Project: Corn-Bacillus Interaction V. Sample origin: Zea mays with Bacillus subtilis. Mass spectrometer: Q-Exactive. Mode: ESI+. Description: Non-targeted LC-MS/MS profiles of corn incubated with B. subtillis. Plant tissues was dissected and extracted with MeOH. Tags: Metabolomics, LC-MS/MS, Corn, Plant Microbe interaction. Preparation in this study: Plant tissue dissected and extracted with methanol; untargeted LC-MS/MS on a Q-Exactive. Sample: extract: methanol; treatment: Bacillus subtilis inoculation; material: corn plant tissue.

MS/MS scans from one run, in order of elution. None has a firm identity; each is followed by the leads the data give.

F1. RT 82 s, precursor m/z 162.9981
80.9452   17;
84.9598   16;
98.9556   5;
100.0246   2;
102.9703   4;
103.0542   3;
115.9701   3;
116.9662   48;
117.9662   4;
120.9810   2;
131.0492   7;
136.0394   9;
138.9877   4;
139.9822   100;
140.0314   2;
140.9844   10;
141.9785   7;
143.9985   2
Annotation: Likely inorganic or metal-containing ion. (p = 0.80)

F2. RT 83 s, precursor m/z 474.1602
81.0344   4 "C5H5O+";
85.0285   10 "C4H5O2+";
97.0284   8 "C5H5O2+";
109.0286   7 "C6H5O2+";
127.0390   11 "C6H7O3+";
140.0699   3;
145.0515   6;
162.0550   100 "C9H8NO2+";
163.0588   14;
190.0498   34 "C10H8NO3+";
191.0564   4;
208.0605   39 "C10H10NO4+";
209.0670   3;
262.0747   3;
316.0866   3;
334.0920   5;
352.1086   3;
430.0406   5
Annotation: Best ion formula, uncertain: C20H28NO12+. (p = 0.66)

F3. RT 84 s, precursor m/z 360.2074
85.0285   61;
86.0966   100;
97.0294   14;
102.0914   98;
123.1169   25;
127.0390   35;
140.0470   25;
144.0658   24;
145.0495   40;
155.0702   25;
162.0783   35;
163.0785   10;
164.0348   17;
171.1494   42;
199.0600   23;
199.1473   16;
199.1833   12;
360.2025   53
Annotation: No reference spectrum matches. No confident formula. Small ions: 144.0658 C6H10NO3+, 123.1169 C9H15+, 97.0294 C5H5O2+, 86.0966 C5H12N+, 85.0285 C4H5O2+. Possible markers: 86.0966 (leucine or isoleucine immonium).

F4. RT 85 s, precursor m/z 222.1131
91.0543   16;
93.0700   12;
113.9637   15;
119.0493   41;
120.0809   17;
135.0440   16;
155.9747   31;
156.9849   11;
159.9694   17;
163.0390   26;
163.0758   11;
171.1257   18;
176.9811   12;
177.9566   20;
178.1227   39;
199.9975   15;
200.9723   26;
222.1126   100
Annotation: Ion formula C12H16NO3+; adduct and structure open.

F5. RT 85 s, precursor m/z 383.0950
81.0706   4;
85.0291   6 "C4H5O2+";
95.0865   4;
116.0715   4;
136.0760   8;
140.0691   5;
147.1181   5;
185.0421   100 "C6H10NaO5+";
185.1197   4;
213.1232   28;
221.0426   42 "C9H10NaO5+";
222.0477   5;
223.0963   10 "C12H15O4+";
339.1685   11;
353.1825   4;
365.1862   12;
366.1866   3;
383.0938   95 "precursor"
Annotation: Ion C15H20NaO10+, likely [M+Na]+ of C15H20O10; structure open. (p = 0.82)

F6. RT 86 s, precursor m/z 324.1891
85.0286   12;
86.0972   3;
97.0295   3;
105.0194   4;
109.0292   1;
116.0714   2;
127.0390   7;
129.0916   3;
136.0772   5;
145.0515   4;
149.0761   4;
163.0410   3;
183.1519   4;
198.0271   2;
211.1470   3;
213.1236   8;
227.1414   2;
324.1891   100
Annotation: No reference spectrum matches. No confident formula. Small ions: 129.0916 C7H13O2+, 116.0714 C5H10NO2+, 109.0292 C6H5O2+, 86.0972 C5H12N+, 85.0286 C4H5O2+. Possible markers: 86.0972 (leucine or isoleucine immonium).

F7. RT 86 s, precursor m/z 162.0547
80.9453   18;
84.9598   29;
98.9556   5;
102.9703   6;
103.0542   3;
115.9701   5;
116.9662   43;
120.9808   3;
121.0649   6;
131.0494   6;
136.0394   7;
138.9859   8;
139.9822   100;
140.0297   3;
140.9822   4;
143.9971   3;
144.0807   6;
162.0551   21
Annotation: Best ion formula, uncertain: C9H8NO2+. May be an in-source fragment. Some main peaks are unassigned, so the spectrum may be mixed.

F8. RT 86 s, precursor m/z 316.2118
84.0809   4 "C5H10N+";
85.0649   6 "C5H9O+";
99.0441   5 "C5H7O2+";
102.0913   6 "C5H12NO+";
115.0390   5 "C5H7O3+";
123.1168   4 "C9H15+";
144.0655   3;
159.0653   24 "C7H11O4+";
160.0686   2;
176.0918   24 "C7H14NO4+";
177.0954   2;
216.1232   93 "C10H18NO4+";
217.1266   12;
260.1487   2;
316.2116   100 "precursor"
Annotation: Tentatively COC(=O)CCC(=O)OCCN1C(C)(C)CC(O)CC1(C)C (C16H29NO5, [M+H]+). (p = 0.66).
Candidates for C16H29NO5 [M+H]+, with the chance of each: COC(=O)CCC(=O)OCCN1C(C)(C)CC(O)CC1(C)C (0.66); C=C(CC(=O)OC)OOCCN1C(C)(C)CC(O)CC1(C)C (0.06); COC(=O)CCC(=O)OCCN1C(C)(C)CCC(O)C1(C)C (0.03); something else (0.25)

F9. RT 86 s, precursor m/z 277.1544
86.0965   3;
87.0441   3;
132.0443   12 "C8H6NO+";
146.0601   12 "C9H8NO+";
149.0744   5;
190.0863   37 "C11H12NO2+";
191.0896   5;
218.0814   100 "C12H12NO3+";
219.0847   16;
261.1266   2;
277.1542   54 "precursor"
Annotation: Ion C15H21N2O3+, likely [M]+ of C15H21N2O3; structure open. (p = 0.70).
Candidates for C15H21N2O3 [M]+, with the chance of each: C[N+](C)(C)CCOC(=O)CC1C(=O)Nc2ccccc21 (in silico) (0.13); something else (0.87)

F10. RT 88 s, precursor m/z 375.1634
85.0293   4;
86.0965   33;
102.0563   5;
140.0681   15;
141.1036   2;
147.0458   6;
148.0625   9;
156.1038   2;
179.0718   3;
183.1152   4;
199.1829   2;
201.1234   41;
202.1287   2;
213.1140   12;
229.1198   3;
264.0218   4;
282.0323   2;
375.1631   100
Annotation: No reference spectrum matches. No confident formula. Small ions: 86.0965 C5H12N+, 85.0293 C4H5O2+. Possible markers: 86.0965 (leucine or isoleucine immonium).

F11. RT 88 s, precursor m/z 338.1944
84.0811   6 "C5H10N+";
128.1078   3;
130.0668   4;
146.0619   4;
177.0565   4;
184.1697   100 "C11H22NO+";
185.1732   14;
338.1947   16 "precursor"
Annotation: Tentatively COC(=O)CCC(=O)OCCN1C(C)(C)CC(O)CC1(C)C (C16H29NO5, [M+Na]+). Another ion of the same compound would help confirm this. (p = 0.53)

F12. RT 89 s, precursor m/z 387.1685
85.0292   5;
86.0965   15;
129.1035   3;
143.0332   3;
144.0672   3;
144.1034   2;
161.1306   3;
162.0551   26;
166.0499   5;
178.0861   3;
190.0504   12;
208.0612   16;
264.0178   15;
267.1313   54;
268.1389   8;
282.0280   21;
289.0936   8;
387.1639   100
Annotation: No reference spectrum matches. No confident formula. Small ions: 86.0965 C5H12N+, 85.0292 C4H5O2+. Possible markers: 86.0965 (leucine or isoleucine immonium).

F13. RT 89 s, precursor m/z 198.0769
86.0966   8;
88.9685   9;
100.0757   12 "C5H10NO+";
106.9920   8;
123.0441   11 "C7H7O2+";
125.0026   15;
128.9507   41;
135.9454   15;
140.0706   100 "C7H10NO2+";
141.0745   8;
146.9613   30;
153.9560   10;
158.0053   7;
158.9636   16;
174.9854   8;
176.0136   6;
176.9831   9;
198.0761   12 "precursor"
Annotation: Best ion formula, uncertain: C9H12NO4+. A better scan would help confirm this. (p = 0.81)

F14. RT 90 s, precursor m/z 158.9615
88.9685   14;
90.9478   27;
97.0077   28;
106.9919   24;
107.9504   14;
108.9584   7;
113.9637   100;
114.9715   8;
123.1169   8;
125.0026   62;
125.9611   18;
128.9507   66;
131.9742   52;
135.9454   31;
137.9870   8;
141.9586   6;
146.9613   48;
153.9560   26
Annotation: Likely inorganic or metal-containing ion. (p = 0.80)

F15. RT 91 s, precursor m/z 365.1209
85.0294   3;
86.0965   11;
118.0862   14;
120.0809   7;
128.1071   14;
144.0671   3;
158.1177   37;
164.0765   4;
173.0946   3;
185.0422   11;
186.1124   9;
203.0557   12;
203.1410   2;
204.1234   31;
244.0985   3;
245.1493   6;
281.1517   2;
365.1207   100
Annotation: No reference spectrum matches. No confident formula. Small ions: 128.1071 C7H14NO+, 120.0809 C8H10N+, 118.0862 C5H12NO2+, 86.0965 C5H12N+. Possible markers: 120.0809 (phenylalanine immonium), 86.0965 (leucine or isoleucine immonium).
